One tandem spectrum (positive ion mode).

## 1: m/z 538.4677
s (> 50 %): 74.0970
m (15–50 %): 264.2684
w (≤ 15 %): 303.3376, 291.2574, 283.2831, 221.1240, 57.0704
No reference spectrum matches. No confident formula. Low-mass fragments fit 74.0970 C4H12N+, 57.0704 C4H9+. Observed at 11.6 min.

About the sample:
Organism: Palmaria palmata
MS platform: Q Exactive HF
Preparation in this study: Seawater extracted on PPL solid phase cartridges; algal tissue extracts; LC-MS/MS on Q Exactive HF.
This injection: material: algal tissue extract; setting: kelp forest site 2
Title: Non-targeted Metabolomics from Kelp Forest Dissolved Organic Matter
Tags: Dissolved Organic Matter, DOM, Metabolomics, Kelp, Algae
